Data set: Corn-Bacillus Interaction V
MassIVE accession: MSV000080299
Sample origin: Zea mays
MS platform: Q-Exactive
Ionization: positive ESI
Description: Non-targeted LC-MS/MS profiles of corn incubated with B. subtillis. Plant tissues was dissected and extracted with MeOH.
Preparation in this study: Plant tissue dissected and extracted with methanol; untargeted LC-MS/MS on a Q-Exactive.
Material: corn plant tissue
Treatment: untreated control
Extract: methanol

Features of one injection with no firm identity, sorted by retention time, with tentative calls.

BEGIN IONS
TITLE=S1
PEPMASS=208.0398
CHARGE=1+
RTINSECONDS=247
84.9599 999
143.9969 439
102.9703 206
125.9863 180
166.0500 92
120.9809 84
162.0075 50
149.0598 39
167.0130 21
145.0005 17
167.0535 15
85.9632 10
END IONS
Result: Probably not a sample metabolite as such: calcium adduct ion, CaC7H10N3O2+. (p = 0.80)

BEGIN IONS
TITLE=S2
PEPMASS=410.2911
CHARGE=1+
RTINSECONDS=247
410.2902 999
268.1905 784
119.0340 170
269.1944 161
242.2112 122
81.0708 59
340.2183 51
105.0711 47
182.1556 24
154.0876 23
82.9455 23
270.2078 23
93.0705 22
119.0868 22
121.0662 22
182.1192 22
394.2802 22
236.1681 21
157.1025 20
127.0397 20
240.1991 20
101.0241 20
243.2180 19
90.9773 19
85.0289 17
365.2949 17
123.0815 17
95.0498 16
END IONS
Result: Ion formula probably C23H40NO5+. This scan alone may not settle the call. (p = 0.79).
Annotated peaks: 410.2902 = C23H40NO5+ precursor; 268.1905 = C15H26NO3+ (C8H14O2 lost); 242.2112 = C14H28NO2+ (C9H12O3 lost); 119.0340 = C4H7O4+; 81.0708 = C6H9+

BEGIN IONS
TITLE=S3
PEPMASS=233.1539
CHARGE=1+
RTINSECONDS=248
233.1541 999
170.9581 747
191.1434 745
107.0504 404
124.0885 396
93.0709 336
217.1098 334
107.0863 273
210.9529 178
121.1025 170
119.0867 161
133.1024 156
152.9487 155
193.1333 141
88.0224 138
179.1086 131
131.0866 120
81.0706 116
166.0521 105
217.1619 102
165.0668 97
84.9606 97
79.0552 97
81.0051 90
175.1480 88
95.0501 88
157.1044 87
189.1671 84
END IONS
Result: Ion formula C15H21O2+; adduct and structure open.

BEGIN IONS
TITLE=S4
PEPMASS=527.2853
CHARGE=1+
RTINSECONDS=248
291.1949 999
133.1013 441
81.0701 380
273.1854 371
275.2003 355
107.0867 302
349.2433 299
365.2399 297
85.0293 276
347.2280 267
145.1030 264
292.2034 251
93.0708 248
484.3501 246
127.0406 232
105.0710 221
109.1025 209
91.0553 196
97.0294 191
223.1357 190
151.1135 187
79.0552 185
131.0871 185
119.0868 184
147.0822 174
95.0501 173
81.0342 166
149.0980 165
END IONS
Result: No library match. No formula scored well. By mass alone: 133.1013 C10H13+, 105.0710 C8H9+, 97.0294 C5H5O2+, 95.0501 C6H7O+, 93.0708 C7H9+, 91.0553 C7H7+, 85.0293 C4H5O2+, 81.0701 C6H9+, 81.0342 C5H5O+, 79.0552 C6H7+.

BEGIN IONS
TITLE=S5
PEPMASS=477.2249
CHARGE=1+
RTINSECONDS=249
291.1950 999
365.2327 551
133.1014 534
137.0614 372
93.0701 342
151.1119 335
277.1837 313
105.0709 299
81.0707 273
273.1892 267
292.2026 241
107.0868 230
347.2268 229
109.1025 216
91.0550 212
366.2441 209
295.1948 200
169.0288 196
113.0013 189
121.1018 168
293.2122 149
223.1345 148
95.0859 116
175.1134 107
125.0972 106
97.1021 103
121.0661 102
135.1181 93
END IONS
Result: Ion formula probably C24H33N2O8+. The call may need more than this one scan. (p = 0.73).
Annotated peaks: 365.2327 = C21H33O5+ (C3N2O3 lost); 295.1948 = C20H25NO+•; 293.2122 = C18H29O3+ (C6H4N2O5 lost); 292.2026 = C18H28O3+•; 291.1950 = C18H27O3+ (C6H6N2O5 lost); 277.1837 = C20H23N+•; 223.1345 = C13H19O3+; 151.1119 = C10H15O+; 133.1014 = C10H13+; 125.0972 = C8H13O+; 105.0709 = C8H9+; 97.1021 = C7H13+; 95.0859 = C7H11+; 93.0701 = C7H9+; 91.0550 = C7H7+; 81.0707 = C6H9+

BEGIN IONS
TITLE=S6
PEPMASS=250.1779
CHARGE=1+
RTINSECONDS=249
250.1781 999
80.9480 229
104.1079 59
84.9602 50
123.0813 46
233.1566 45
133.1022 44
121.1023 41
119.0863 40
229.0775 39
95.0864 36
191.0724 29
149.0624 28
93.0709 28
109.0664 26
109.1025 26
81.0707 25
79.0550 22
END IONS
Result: Ion formula C13H25NNaO2+; adduct and structure open. Another ion of the same compound would help confirm this.

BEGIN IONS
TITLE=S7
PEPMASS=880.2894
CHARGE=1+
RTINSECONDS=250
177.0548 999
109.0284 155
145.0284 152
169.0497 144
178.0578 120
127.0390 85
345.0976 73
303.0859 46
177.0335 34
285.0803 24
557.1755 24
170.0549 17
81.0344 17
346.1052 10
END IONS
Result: Tentatively COc1cc(C=CC(=O)OCC2OC(COC(C)=O)(OC3OC(COC(C)=O)C(O)C(OC(C)=O)C3OC(C)=O)C(OC(=O)C=Cc3ccc(O)c(OC)c3)C2O)ccc1O or a related isomer (C40H46O21, [M+NH4]+). Likely class: Carboxylic acids and derivatives. (p = 0.53).
Structure candidates for C40H46O21 [M+NH4]+, most likely first: COc1cc(C=CC(=O)OCC2OC(COC(C)=O)(OC3OC(COC(C)=O)C(OC(C)=O)C(O)C3OC(C)=O)C(OC(=O)C=Cc3ccc(O)c(OC)c3)C2O)ccc1O 0.30; COc1cc(C=CC(=O)OCC2OC(COC(C)=O)(OC3OC(COC(C)=O)C(O)C(OC(C)=O)C3OC(C)=O)C(OC(=O)C=Cc3ccc(O)c(OC)c3)C2O)ccc1O 0.19; COc1cc(C=CC(=O)OCC2OC(COC(C)=O)(OC3OC(COC(C)=O)C(OC(C)=O)C(OC(C)=O)C3O)C(OC(=O)C=Cc3ccc(O)c(OC)c3)C2O)ccc1O 0.09; other 0.42
Annotated peaks: 345.0976 = C18H17O7+; 303.0859 = C16H15O6+; 177.0548 = C10H9O3+; 169.0497 = C8H9O4+; 145.0284 = C9H5O2+; 127.0390 = C6H7O3+; 109.0284 = C6H5O2+

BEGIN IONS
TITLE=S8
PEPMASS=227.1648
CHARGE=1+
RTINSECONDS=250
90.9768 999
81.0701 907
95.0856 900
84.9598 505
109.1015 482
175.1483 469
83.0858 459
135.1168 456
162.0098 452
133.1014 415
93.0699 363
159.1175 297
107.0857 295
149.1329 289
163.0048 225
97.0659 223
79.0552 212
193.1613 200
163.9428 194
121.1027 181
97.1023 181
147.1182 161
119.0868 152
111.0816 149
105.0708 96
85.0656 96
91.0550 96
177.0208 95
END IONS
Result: Ion formula C13H23O3+; adduct and structure open. (p = 1.00).
Annotated peaks: 159.1175 = C12H15+ (CH8O3 lost); 149.1329 = C11H17+ (C2H6O3 lost); 135.1168 = C10H15+ (C3H8O3 lost); 133.1014 = C10H13+ (C3H10O3 lost); 109.1015 = C8H13+ (C5H10O3 lost); 107.0857 = C8H11+ (C5H12O3 lost); 105.0708 = C8H9+ (C5H14O3 lost); 97.1023 = C7H13+ (C6H10O3 lost); 95.0856 = C7H11+ (C6H12O3 lost); 93.0699 = C7H9+ (C6H14O3 lost); 91.0550 = C7H7+ (C6H16O3 lost); 85.0656 = C5H9O+ (C8H14O2 lost); 83.0858 = C6H11+ (C7H12O3 lost); 81.0701 = C6H9+ (C7H14O3 lost); 79.0552 = C6H7+ (C7H16O3 lost)

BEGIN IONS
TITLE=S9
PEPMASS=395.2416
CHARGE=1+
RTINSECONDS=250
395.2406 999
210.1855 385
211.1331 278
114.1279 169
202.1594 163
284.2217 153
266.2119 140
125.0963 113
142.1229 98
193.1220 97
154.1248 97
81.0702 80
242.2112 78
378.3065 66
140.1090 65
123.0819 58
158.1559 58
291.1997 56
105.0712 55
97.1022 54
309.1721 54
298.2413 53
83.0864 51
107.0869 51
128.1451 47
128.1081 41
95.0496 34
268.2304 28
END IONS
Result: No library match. No formula scored well. By mass alone: 128.1081 C7H14NO+, 114.1279 C7H16N+, 97.1022 C7H13+, 95.0496 C6H7O+, 83.0864 C6H11+, 81.0702 C6H9+.

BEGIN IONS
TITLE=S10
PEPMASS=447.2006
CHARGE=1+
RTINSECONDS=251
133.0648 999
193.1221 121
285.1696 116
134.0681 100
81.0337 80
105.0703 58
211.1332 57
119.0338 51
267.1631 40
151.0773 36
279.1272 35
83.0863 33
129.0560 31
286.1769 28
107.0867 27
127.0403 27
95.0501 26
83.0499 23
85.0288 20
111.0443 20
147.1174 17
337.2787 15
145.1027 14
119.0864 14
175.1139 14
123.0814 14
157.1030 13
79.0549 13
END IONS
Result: Ion formula probably C24H31O8+. (p = 0.63).
Annotated peaks: 285.1696 = C15H25O5+ (C9H6O3 lost); 211.1332 = C12H19O3+; 193.1221 = C12H17O2+; 133.0648 = C9H9O+; 119.0338 = C4H7O4+; 105.0703 = C8H9+; 81.0337 = C5H5O+

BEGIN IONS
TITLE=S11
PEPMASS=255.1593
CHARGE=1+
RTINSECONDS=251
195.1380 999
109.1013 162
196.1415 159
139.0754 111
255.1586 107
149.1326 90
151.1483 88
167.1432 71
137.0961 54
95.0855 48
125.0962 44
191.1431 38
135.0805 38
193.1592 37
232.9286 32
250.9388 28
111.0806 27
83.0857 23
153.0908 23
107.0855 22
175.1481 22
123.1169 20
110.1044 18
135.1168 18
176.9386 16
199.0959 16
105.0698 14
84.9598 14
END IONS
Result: Likely formula C14H22O4 ([M+H]+, ion C14H23O4+). (p = 0.90).
Annotated peaks: 255.1586 = C14H23O4+ precursor; 195.1380 = C12H19O2+ (C2H4O2 lost); 167.1432 = C11H19O+ (C3H4O3 lost); 151.1483 = C11H19+ (C3H4O4 lost); 149.1326 = C11H17+ (C3H6O4 lost); 139.0754 = C8H11O2+ (C6H12O2 lost); 137.0961 = C9H13O+ (C5H10O3 lost); 125.0962 = C8H13O+ (C6H10O3 lost); 109.1013 = C8H13+ (C6H10O4 lost); 95.0855 = C7H11+ (C7H12O4 lost)

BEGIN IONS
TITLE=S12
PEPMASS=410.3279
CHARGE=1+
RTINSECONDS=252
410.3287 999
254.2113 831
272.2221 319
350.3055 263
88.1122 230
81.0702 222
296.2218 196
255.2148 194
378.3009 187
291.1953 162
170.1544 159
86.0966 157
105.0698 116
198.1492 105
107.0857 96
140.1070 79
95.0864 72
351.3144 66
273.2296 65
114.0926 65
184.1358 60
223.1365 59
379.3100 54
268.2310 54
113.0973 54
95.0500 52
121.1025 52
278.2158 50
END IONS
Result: Ion formula probably C24H44NO4+. Another ion of the same compound would help confirm this. (p = 0.79).
Annotated peaks: 410.3287 = C24H44NO4+ precursor; 378.3009 = C23H40NO3+ (CH4O lost); 350.3055 = C22H40NO2+ (C2H4O2 lost); 296.2218 = C17H30NO3+ (C7H14O lost); 272.2221 = C15H30NO3+ (C9H14O lost); 254.2113 = C15H28NO2+ (C9H16O2 lost); 198.1492 = C11H20NO2+; 170.1544 = C10H20NO+; 140.1070 = C8H14NO+; 107.0857 = C8H11+; 105.0698 = C8H9+; 95.0864 = C7H11+; 95.0500 = C6H7O+; 88.1122 = C5H14N+; 86.0966 = C5H12N+; 81.0702 = C6H9+

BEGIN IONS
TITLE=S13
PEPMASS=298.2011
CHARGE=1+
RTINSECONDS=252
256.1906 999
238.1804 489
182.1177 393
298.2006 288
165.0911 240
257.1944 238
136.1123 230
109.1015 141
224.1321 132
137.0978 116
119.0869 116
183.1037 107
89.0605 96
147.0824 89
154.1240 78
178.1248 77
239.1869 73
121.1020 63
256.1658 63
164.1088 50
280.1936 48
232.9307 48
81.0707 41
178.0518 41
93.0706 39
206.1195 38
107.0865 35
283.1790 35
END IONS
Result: Ion formula probably C16H28NO4+. (p = 0.81).
Annotated peaks: 298.2006 = C16H28NO4+ precursor; 256.1906 = C14H26NO3+ (C2H2O lost); 238.1804 = C14H24NO2+ (C2H4O2 lost); 183.1037 = C13H13N+•; 182.1177 = C10H16NO2+ (C6H12O2 lost); 165.0911 = C10H13O2+ (C6H15NO2 lost); 136.1123 = C9H14N+ (C7H14O4 lost); 109.1015 = C8H13+ (C8H15NO4 lost); 81.0707 = C6H9+

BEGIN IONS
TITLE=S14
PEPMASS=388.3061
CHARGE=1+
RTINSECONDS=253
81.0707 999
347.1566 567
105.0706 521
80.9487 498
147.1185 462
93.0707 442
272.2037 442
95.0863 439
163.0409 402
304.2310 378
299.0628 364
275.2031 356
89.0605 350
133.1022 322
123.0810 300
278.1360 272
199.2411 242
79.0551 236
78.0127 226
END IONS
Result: Ion formula probably C21H42NO5+.

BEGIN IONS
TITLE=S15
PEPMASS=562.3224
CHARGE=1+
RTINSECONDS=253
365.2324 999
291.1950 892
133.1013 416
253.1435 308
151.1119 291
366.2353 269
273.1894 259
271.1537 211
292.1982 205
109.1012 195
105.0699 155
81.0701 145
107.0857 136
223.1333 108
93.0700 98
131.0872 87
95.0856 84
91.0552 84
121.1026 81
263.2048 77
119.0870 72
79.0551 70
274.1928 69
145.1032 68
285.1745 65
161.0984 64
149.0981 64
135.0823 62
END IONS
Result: Ion formula probably C27H48NO11+. (p = 0.77).
Annotated peaks: 365.2324 = C21H33O5+ (C6H15NO6 lost); 291.1950 = C18H27O3+; 271.1537 = C14H23O5+; 253.1435 = C14H21O4+; 223.1333 = C13H19O3+; 151.1119 = C10H15O+; 133.1013 = C10H13+; 109.1012 = C8H13+; 107.0857 = C8H11+; 105.0699 = C8H9+; 95.0856 = C7H11+; 93.0700 = C7H9+; 91.0552 = C7H7+; 81.0701 = C6H9+; 79.0551 = C6H7+

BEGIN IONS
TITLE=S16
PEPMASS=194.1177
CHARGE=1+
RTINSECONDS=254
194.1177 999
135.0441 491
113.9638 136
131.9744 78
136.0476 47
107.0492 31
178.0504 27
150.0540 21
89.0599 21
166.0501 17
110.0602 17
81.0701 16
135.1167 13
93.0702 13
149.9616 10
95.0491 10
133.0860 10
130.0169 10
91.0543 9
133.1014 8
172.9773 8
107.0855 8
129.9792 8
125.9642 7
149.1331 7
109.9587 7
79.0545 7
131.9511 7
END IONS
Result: Ion formula probably C11H16NO2+. (p = 0.79).
Annotated peaks: 194.1177 = C11H16NO2+ precursor; 135.0441 = C8H7O2+ (C3H9N lost); 107.0492 = C7H7O+ (C4H9NO lost)

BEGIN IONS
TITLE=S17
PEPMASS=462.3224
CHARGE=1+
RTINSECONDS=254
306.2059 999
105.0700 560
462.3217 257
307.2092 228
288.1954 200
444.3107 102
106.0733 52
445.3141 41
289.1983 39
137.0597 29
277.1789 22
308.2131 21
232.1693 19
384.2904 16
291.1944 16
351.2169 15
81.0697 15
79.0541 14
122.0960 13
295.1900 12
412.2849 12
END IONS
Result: Ion formula probably C27H44NO5+. This scan alone may not settle the call. (p = 0.62).
Annotated peaks: 462.3217 = C27H44NO5+ precursor; 444.3107 = C27H42NO4+ (H2O lost); 306.2059 = C18H28NO3+ (C9H16O2 lost); 288.1954 = C18H26NO2+ (C9H18O3 lost); 105.0700 = C8H9+

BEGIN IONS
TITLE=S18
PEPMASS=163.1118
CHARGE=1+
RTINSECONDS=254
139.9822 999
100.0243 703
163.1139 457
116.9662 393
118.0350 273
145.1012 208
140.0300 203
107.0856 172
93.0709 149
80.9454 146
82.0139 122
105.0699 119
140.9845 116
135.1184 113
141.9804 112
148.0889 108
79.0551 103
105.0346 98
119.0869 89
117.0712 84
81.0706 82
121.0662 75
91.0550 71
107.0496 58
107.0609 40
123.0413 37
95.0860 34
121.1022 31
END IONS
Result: Ion formula C11H15O+; adduct and structure open. Some main peaks are unassigned, so the spectrum may be mixed.

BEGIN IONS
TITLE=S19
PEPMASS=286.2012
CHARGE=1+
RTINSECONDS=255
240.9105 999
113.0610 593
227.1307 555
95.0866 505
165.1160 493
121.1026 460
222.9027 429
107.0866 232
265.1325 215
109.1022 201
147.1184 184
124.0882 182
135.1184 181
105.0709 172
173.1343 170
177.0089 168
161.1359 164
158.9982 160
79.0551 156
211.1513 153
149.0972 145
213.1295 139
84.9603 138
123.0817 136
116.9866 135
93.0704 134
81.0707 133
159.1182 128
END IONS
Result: Ion formula probably C15H28NO4+. Some main peaks are unassigned, so the spectrum may be mixed.
